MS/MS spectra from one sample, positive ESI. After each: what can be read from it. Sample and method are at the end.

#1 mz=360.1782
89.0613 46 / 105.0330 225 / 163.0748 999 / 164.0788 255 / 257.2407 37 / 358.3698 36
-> Ion formula C20H26NO5+; adduct and structure open. A better scan would help confirm this. Retention time: 366 s.
Peak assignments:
- 163.0748 C10H11O2+
- 105.0330 C7H5O+

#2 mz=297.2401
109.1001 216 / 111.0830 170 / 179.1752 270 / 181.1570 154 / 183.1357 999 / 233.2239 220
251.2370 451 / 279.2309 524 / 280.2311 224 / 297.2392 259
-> Ion formula C18H33O3+; adduct and structure open. A better scan would help confirm this. Some main peaks are unassigned, so the spectrum may be mixed. Retention time: 384 s.

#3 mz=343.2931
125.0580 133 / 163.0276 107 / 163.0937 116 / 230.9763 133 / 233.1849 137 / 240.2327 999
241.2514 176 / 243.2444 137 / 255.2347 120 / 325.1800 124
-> Ion formula probably C19H39N2O3+. Retention time: 352 s.
Peak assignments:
- 255.2347 C16H31O2+
- 243.2444 C14H31N2O+
- 241.2514 C16H33O+
- 240.2327 C15H30NO+
- 233.1849 C11H25N2O3+
- 125.0580 C7H9O2+

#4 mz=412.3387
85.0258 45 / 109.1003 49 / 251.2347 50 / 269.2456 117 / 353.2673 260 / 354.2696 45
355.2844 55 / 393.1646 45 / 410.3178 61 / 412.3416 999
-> Ion formula probably C24H46NO4+. Likely class: Fatty Acyls. Retention time: 369 s.
Peak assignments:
- 412.3416 C24H46NO4+ (precursor)
- 355.2844 C21H39O4+
- 353.2673 C21H37O4+
- 269.2456 C17H33O2+
- 251.2347 C17H31O+
- 109.1003 C8H13+

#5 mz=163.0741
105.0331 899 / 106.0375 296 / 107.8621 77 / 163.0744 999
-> Ion formula probably C10H11O2+. Retention time: 355 s.
Structure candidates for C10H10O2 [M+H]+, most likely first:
- Allyl benzoate, C=CCOC(=O)c1ccccc1, p=0.34
- Benzoylacetone, CC(=O)CC(=O)c1ccccc1, p=0.06
- not listed, p=0.60
Peak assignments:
- 163.0744 C10H11O2+ (precursor)
- 105.0331 C7H5O+

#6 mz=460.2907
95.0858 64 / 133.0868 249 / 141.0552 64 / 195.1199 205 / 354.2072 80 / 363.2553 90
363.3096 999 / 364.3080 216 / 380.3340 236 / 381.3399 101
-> Ion formula C20H46NO8S+; adduct and structure open. Likely class: Organic sulfuric acids and derivatives. A better scan would help confirm this. Retention time: 372 s.
Peak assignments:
- 364.3080 C19H42NO5+
- 363.3096 C20H43O5+
- 363.2553 C19H39O4S+
- 195.1199 C12H19S+
- 141.0552 C7H9O3+
- 133.0868 C6H13O3+
- 95.0858 C7H11+

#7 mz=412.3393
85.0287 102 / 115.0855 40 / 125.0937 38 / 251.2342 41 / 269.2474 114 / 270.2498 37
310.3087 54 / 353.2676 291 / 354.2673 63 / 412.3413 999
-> Ion formula probably C24H46NO4+. Retention time: 368 s.
Peak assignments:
- 412.3413 C24H46NO4+ (precursor)
- 354.2673 C20H36NO4+
- 353.2676 C21H37O4+
- 310.3087 C20H40NO+
- 269.2474 C17H33O2+
- 251.2342 C17H31O+
- 85.0287 C4H5O2+

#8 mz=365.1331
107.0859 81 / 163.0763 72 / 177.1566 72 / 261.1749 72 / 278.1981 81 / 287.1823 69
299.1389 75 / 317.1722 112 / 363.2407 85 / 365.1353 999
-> Ion formula C20H22NaO5+; adduct and structure open. This ion alone may not settle the call. Retention time: 355 s.

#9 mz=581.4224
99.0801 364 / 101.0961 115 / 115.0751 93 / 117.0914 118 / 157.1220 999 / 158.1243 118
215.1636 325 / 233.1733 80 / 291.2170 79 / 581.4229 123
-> Likely formula C30H60O10 ([M+H]+, ion C30H61O10+). Likely class: Organooxygen compounds. Retention time: 357 s.
Structure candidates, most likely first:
- C=CCOCC(C)OCC(C)OCC(C)OCC(C)OCC(C)OCC(C)OCC(C)OCC(C)OCC(C)O as [M+H]+ (in silico), p=0.13
- C=CCOC(C)COC(C)COC(C)COC(C)COC(C)COC(C)COC(C)COC(C)COC(C)CO as [M+H]+ (in silico), p=0.04
- PPG (10), CC(O)COC(C)COC(C)COC(C)COC(C)COC(C)COC(C)COC(C)COC(C)COC(C)CO as [M+H-H2O]+, p=0.03
- not listed, p=0.80
Peak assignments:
- 581.4229 C30H61O10+ (precursor)
- 291.2170 C15H31O5+
- 233.1733 C12H25O4+
- 215.1636 C12H23O3+
- 157.1220 C9H17O2+
- 117.0914 C6H13O2+
- 115.0751 C6H11O2+
- 101.0961 C6H13O+
- 99.0801 C6H11O+

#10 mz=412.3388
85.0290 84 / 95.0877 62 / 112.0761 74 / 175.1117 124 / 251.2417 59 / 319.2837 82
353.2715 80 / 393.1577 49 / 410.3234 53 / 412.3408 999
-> Ion formula probably C24H46NO4+. A better scan would help confirm this. Retention time: 364 s.

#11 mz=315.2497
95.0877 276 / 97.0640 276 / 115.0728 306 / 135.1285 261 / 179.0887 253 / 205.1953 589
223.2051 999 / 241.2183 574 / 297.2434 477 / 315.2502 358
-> Ion formula C18H35O4+; adduct and structure open. A better scan would help confirm this. Retention time: 387 s.

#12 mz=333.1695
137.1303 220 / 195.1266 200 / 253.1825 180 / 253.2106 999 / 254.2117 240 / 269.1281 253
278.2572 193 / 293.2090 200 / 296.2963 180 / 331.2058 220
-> Ion formula probably C14H30NaO5S+. A better scan would help confirm this. Some main peaks are unassigned, so the spectrum may be mixed. Retention time: 351 s.

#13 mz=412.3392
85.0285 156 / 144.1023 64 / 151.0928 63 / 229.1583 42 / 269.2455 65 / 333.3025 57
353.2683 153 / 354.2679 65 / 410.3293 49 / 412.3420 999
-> Ion formula probably C24H46NO4+. A better scan would help confirm this. Retention time: 365 s.
Peak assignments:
- 412.3420 C24H46NO4+ (precursor)
- 354.2679 C20H36NO4+
- 353.2683 C21H37O4+
- 333.3025 C19H41O4+
- 269.2455 C17H33O2+
- 144.1023 C7H14NO2+
- 85.0285 C4H5O2+

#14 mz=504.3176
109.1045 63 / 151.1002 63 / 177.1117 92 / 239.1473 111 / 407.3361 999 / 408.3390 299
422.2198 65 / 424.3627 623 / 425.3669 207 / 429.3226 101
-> [M+NH4]+ of C22H46O9S; a weak lead is C12-alkyl-5-ethoxy-sulfate, CCCCCCCCCCCCOCCOCCOCCOCCOCCOS(=O)(=O)O or something close to it. Retention time: 375 s.

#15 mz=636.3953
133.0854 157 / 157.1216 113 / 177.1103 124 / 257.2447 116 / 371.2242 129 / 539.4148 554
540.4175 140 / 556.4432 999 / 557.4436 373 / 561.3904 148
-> Ion formula probably C28H62NO12S+. A better scan would help confirm this. Retention time: 385 s.

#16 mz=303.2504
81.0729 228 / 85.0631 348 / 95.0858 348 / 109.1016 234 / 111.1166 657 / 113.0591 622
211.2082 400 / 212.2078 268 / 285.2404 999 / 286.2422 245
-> A weak lead: MG 14:0, C17H34O4, [M+H]+. Retention time: 382 s.
Peak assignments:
- 285.2404 C17H33O3+
- 211.2082 C14H27O+
- 113.0591 C6H9O2+
- 111.1166 C8H15+
- 109.1016 C8H13+
- 95.0858 C7H11+
- 85.0631 C5H9O+

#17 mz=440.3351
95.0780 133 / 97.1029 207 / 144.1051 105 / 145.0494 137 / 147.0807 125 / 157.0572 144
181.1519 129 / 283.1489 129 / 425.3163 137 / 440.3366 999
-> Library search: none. No formula scored well. Low-mass fragments fit 97.1029 C7H13+. Retention time: 354 s.

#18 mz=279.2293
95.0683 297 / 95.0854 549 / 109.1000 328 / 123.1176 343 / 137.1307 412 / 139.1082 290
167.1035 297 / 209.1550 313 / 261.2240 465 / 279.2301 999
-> Ion formula probably C18H31O2+. Retention time: 353 s.
Peak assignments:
- 279.2301 C18H31O2+ (precursor)
- 261.2240 C18H29O+
- 209.1550 C13H21O2+
- 137.1307 C10H17+
- 123.1176 C9H15+
- 109.1000 C8H13+
- 95.0854 C7H11+

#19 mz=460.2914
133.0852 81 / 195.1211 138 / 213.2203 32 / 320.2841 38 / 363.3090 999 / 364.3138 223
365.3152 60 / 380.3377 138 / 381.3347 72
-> [M+NH4]+ of C20H42O8S; a weak lead is CCCCCCCCCCCCOCCOCCOCCOCCOS(=O)(=O)O or something close to it. Likely class: Organic sulfuric acids and derivatives. Retention time: 368 s.
Structure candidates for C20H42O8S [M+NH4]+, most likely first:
- CCCCCCCCCCCCOCCOCCOCCOCCOS(=O)(=O)O, p=0.62
- not listed, p=0.38
Peak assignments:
- 363.3090 C20H43O5+
- 133.0852 C6H13O3+

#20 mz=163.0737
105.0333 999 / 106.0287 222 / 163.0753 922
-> Likely formula C10H10O2 ([M+H]+, ion C10H11O2+). Retention time: 356 s.
Structure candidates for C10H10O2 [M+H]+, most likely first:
- Allyl benzoate, C=CCOC(=O)c1ccccc1, p=0.13
- Benzoylacetone, CC(=O)CC(=O)c1ccccc1, p=0.08
- not listed, p=0.79
Peak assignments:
- 163.0753 C10H11O2+ (precursor)
- 105.0333 C7H5O+

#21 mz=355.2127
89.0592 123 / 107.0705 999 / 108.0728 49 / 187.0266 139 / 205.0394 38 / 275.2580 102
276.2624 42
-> Likely 2-(2-dodecoxyethoxy)ethyl hydrogen sulfate, CCCCCCCCCCCCOCCOCCOS(=O)(=O)O or a close isomer (C16H34O6S, [M+H]+). Retention time: 356 s.
Structure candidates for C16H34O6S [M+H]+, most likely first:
- 2-(2-dodecoxyethoxy)ethyl hydrogen sulfate, CCCCCCCCCCCCOCCOCCOS(=O)(=O)O, p=0.75
- not listed, p=0.25
Peak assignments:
- 275.2580 C16H35O3+
- 187.0266 C4H11O6S+
- 107.0705 C4H11O3+
- 89.0592 C4H9O2+

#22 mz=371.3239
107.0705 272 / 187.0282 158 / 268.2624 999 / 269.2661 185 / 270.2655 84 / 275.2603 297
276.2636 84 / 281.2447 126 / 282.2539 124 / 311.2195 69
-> Ion formula probably C21H43N2O3+. A better scan would help confirm this. Retention time: 357 s.
Peak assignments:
- 281.2447 C18H33O2+
- 275.2603 C16H35O3+
- 268.2624 C17H34NO+
- 107.0705 C4H11O3+

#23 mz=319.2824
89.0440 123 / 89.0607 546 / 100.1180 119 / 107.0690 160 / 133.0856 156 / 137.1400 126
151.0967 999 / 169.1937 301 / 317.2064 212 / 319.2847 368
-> Likely formula C18H38O4 ([M+H]+, ion C18H39O4+). Retention time: 365 s.
Structure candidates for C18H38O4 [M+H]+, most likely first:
- Triethylene Glycol Monododecyl Ether, CCCCCCCCCCCCOCCOCCOCCO, p=0.22
- not listed, p=0.78
Peak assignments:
- 319.2847 C18H39O4+ (precursor)
- 169.1937 C12H25+
- 151.0967 C6H15O4+
- 107.0690 C4H11O3+

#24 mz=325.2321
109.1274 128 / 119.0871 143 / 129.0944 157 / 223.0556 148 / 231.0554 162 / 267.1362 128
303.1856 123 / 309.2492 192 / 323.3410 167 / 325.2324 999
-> Ion formula C17H34NaO4+; adduct and structure open. This ion alone may not settle the call. Retention time: 387 s.

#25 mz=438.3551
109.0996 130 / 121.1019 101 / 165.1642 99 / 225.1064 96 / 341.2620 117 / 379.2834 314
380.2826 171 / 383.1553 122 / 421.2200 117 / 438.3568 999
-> Ion formula probably C26H48NO4+. A better scan would help confirm this. Retention time: 383 s.

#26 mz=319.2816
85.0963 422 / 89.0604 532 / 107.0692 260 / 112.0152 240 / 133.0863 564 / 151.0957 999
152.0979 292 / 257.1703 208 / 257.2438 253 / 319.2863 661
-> Likely formula C18H38O4 ([M+H]+, ion C18H39O4+). A better scan would help confirm this. Retention time: 362 s.
Structure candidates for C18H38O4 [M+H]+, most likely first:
- Triethylene Glycol Monododecyl Ether, CCCCCCCCCCCCOCCOCCOCCO, p=0.14
- not listed, p=0.86
Peak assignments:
- 319.2863 C18H39O4+ (precursor)
- 151.0957 C6H15O4+
- 107.0692 C4H11O3+

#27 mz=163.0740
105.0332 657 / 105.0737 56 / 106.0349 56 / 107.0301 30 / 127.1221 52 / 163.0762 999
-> Ion formula probably C10H11O2+. Retention time: 363 s.
Structure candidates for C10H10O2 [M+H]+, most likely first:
- Benzoylacetone, CC(=O)CC(=O)c1ccccc1, p=0.34
- Allyl benzoate, C=CCOC(=O)c1ccccc1, p=0.04
- not listed, p=0.62
Peak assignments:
- 163.0762 C10H11O2+ (precursor)
- 105.0332 C7H5O+

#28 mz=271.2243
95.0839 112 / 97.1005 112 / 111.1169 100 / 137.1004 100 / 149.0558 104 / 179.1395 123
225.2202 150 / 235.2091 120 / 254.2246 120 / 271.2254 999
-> Ion formula probably C16H31O3+. A better scan would help confirm this. Retention time: 355 s.

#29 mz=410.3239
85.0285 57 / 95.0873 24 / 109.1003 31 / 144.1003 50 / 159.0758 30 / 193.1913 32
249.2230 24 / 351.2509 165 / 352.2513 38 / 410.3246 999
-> A weak lead: CAR 17:2, C24H43NO4, [M+H]+. Retention time: 350 s.
Peak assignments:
- 410.3246 C24H44NO4+ (precursor)
- 351.2509 C21H35O4+
- 249.2230 C17H29O+
- 144.1003 C7H14NO2+
- 109.1003 C8H13+
- 95.0873 C7H11+
- 85.0285 C4H5O2+

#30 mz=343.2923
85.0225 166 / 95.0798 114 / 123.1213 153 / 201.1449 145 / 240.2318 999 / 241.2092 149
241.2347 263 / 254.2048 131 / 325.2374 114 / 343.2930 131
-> Ion formula probably C19H39N2O3+. Some main peaks are unassigned, so the spectrum may be mixed. Retention time: 351 s.

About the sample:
Species: Homo sapiens
Mass spectrometer: maXis
Time: Week 3
Method: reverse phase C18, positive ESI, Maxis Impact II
Clinical group: healthy
Material: skin swab, armpit
Title: Lululemon clothes study
Keywords: clothes, beauty
